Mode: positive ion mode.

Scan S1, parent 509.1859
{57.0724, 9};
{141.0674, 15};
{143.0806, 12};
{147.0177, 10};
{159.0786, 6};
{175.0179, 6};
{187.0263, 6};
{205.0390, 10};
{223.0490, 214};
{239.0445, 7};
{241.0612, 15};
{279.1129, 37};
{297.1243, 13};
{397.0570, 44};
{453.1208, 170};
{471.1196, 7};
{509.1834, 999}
Likely metal adduct ion. Observed at 286 s.

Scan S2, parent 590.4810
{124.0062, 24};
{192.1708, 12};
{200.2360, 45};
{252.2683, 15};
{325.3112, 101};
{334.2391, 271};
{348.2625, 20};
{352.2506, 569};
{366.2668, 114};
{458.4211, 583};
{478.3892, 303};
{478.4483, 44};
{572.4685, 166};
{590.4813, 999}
Best ion formula, uncertain: C33H68NO5S+. This scan alone may not settle the call. Observed at 298 s.
Possible structures for C33H67NO5S [M+H]+ (probability): 24% 2-(hexadecanoylamino)-3-hydroxyheptadecane-1-sulfonic acid, CCCCCCCCCCCCCCCC(=O)NC(CS(=O)(=O)O)C(O)CCCCCCCCCCCCCC; 5% 3-hydroxy-2-(pentadecanoylamino)octadecane-1-sulfonic acid, CCCCCCCCCCCCCCCC(O)C(CS(=O)(=O)O)NC(=O)CCCCCCCCCCCCCC; 71% not listed
Peaks: 590.4813: precursor; 572.4685: C33H66NO4S+ loss of H2O; 478.3892: C26H56NO4S+; 458.4211: C27H56NO4+; 366.2668: C18H40NO4S+; 352.2506: C17H38NO4S+; 334.2391: C17H36NO3S+; 325.3112: C21H41O2+; 200.2360: C13H30N+; 124.0062: C2H6NO3S+

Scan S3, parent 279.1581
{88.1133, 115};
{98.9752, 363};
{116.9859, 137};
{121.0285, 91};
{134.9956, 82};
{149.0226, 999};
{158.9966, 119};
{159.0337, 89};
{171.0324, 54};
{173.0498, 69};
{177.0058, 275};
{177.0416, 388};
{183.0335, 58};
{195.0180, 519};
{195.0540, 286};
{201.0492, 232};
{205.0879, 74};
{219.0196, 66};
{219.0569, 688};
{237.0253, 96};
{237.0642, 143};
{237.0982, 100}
C16H23O4+; most likely C16H22O4 as [M+H]+. No structure assigned. Observed at 303 s.

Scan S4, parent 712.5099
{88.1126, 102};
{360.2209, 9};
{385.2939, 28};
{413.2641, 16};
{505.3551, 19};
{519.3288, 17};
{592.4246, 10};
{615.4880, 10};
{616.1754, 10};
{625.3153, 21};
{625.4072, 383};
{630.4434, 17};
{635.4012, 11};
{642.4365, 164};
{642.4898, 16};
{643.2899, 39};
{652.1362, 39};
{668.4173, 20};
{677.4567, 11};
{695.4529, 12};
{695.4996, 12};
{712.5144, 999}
Formula candidates: C36H75NO10P+ (score 0.20, explains 66%). Fragments with one fitting formula: 88.1126 C5H14N+. Observed at 302 s.

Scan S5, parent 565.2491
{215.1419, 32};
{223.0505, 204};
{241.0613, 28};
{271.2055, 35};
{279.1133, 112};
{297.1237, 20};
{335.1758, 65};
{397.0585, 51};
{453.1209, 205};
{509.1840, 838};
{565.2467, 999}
Best ion formula, uncertain: C29H43O7P2+. Observed at 286 s.
Peaks: 565.2467: precursor; 509.1840: C25H35O7P2+ loss of C4H8; 453.1209: C21H27O7P2+; 397.0585: C17H19O7P2+; 271.2055: C19H27O+

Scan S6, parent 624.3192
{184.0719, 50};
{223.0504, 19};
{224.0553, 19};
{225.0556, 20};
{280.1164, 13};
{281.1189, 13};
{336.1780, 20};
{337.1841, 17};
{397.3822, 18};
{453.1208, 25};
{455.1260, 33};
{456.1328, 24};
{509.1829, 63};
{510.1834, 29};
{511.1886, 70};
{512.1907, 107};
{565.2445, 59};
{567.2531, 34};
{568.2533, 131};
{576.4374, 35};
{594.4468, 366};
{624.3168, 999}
Losses from the precursor: C4H8 to 568.2533, C3H9N to 565.2445. Observed at 286 s.

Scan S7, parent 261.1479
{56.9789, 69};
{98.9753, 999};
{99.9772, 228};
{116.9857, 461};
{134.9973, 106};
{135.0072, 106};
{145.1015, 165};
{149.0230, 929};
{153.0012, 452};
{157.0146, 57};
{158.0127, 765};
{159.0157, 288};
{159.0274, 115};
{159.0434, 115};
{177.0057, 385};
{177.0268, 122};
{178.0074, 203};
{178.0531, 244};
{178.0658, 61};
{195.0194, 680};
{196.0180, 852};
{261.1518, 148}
Ion formula C16H21O3+; adduct and structure open. This ion alone may not settle the call. Some main peaks are unassigned, so the spectrum may be mixed. Observed at 302 s.

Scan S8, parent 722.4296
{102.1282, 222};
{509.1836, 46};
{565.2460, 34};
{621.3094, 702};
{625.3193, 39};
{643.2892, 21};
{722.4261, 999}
Formula candidates: C35H64NO14+ (score 0.14, explains 82%). Fragments with one fitting formula: 102.1282 C6H16N+. Observed at 285 s.

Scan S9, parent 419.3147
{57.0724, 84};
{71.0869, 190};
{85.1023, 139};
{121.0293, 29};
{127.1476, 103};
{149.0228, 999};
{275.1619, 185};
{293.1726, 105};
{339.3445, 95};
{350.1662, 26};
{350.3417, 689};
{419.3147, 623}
Tentatively Diisononyl phthalate, CC(C)CCCCCCOC(=O)c1ccccc1C(=O)OCCCCCCC(C)C or a related isomer (C26H42O4, [M+H]+). This scan alone may not settle the call. Observed at 296 s.
Possible structures for C26H42O4 [M+H]+ (probability): 34% Diisononyl phthalate, CC(C)CCCCCCOC(=O)c1ccccc1C(=O)OCCCCCCC(C)C; 10% Dinonyl phthalate, CCCCCCCCCOC(=O)c1ccccc1C(=O)OCCCCCCCCC; 4% Bis(3,5,5-trimethylhexyl) phthalate, CC(CCOC(=O)c1ccccc1C(=O)OCCC(C)CC(C)(C)C)CC(C)(C)C; 3% Di(2,6-dimethyl-4-heptyl) phthalate, CC(C)CC(CC(C)C)OC(=O)c1ccccc1C(=O)OC(CC(C)C)CC(C)C; 3% bis(4,6-dimethylheptyl) benzene-1,2-dicarboxylate, CC(C)CC(C)CCCOC(=O)c1ccccc1C(=O)OCCCC(C)CC(C)C; 46% not listed
Peaks: 419.3147: precursor; 293.1726: C17H25O4+; 275.1619: C17H23O3+; 149.0228: C8H5O3+; 127.1476: C9H19+

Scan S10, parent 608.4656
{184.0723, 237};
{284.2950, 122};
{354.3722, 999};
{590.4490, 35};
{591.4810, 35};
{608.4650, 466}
C32H67NO7P+; most likely C32H66NO7P as [M+H]+. No structure assigned. Likely class: Glycerophospholipids. Observed at 304 s.
Peaks: 608.4650: precursor; 354.3722: C23H48NO+; 284.2950: C18H38NO+; 184.0723: C5H15NO4P+

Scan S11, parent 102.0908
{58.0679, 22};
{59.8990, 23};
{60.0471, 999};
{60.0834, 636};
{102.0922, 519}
Best ion formula, uncertain: C5H12NO+. Observed at 294 s.

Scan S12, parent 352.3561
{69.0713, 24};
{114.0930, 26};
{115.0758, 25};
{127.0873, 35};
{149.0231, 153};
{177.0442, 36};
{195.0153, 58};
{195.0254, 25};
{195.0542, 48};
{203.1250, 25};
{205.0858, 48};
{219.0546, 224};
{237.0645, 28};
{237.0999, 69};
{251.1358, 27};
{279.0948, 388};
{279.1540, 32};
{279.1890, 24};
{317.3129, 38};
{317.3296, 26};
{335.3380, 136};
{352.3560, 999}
Best ion formula, uncertain: C23H46NO+. This scan alone may not settle the call. Observed at 303 s.

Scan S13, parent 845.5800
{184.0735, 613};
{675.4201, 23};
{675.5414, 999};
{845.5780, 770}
Probably PC 40:9, C48H78NO8P, as [M+NH4]+. Observed at 309 s.
Peaks: 845.5780: precursor; 184.0735: C5H15NO4P+

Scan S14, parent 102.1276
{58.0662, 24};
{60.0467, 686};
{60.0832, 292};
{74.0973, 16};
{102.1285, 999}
Best ion formula, uncertain: C6H16N+. Observed at 307 s.

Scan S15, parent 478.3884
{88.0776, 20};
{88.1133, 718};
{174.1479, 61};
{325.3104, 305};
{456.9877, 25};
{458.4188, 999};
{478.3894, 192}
Ion formula C29H52NO4+; adduct and structure open. This scan alone may not settle the call. Observed at 298 s.

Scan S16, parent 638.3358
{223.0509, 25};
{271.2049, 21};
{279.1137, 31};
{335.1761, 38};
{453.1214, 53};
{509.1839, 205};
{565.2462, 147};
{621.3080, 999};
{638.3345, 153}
Best ion formula, uncertain: C33H54NO7P2+. Observed at 280 s.
Possible structures for C33H50O7P2 [M+NH4]+ (probability): 39% CC(C)(C)c1ccc(OP2OCC3(CO2)COP(=O)(Oc2ccc(C(C)(C)C)cc2C(C)(C)C)OC3)c(C(C)(C)C)c1; 61% not listed
Peaks: 638.3345: precursor; 621.3080: C33H51O7P2+ loss of NH3; 565.2462: C29H43O7P2+ loss of C4H11N; 509.1839: C25H35O7P2+; 453.1214: C21H27O7P2+

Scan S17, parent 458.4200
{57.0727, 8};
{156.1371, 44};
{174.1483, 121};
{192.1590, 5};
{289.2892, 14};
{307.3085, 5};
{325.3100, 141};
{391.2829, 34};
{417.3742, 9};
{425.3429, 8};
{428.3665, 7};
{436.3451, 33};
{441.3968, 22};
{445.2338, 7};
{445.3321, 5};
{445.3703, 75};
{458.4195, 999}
Best ion formula, uncertain: C27H56NO4+. This scan alone may not settle the call. Observed at 308 s.
Peaks: 458.4195: precursor; 325.3100: C21H41O2+; 174.1483: C9H20NO2+; 156.1371: C9H18NO+

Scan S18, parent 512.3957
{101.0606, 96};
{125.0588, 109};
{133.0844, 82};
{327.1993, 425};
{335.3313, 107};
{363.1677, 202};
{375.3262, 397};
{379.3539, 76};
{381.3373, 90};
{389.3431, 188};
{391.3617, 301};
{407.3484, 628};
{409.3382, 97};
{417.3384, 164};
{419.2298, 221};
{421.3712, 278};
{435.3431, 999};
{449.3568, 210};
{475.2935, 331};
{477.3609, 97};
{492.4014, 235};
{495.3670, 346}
Losses from the precursor: NH3 to 495.3670. Fragments with one fitting formula: 101.0606 C5H9O2+. Observed at 296 s.

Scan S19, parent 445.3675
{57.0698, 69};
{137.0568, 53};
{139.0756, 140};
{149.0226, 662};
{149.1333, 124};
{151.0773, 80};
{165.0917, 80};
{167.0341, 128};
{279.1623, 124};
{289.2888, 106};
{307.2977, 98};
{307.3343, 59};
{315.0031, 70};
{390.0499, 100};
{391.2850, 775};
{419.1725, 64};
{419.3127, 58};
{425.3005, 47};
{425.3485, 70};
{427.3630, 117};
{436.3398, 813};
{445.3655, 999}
Ion formula C29H49O3+; adduct and structure open. This scan alone may not settle the call. Observed at 308 s.

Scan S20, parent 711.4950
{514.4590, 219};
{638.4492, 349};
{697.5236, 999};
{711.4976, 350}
Best ion formula, uncertain: C40H72O8P+. This ion alone may not settle the call. Some main peaks are unassigned, so the spectrum may be mixed. Observed at 311 s.

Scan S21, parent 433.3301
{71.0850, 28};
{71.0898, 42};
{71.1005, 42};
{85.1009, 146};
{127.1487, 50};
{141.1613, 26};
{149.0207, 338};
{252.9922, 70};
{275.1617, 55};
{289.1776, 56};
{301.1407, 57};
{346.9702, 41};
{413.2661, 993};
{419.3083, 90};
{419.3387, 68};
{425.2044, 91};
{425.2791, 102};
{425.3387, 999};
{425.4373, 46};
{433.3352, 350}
Ion formula C27H45O4+; adduct and structure open. This scan alone may not settle the call. Some main peaks are unassigned, so the spectrum may be mixed. Observed at 308 s.

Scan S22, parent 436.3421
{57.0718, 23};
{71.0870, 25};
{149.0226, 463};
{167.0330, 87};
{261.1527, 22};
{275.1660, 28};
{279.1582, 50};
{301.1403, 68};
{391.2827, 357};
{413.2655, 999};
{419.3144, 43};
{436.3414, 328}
Ion formula C26H46NO4+; adduct and structure open. This scan alone may not settle the call. Observed at 297 s.

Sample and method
Organism: Mus musculus
Study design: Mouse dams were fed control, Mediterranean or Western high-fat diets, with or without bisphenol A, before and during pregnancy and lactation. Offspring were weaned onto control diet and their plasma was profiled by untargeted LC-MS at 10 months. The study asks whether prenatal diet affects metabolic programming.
Treatment: maternal Western high-fat diet, no BPA
Time: 10 months
Material: plasma
Title: Metabolomics Workbench ST000670 - GNPS - Exposure to high fat diets and bisphenol
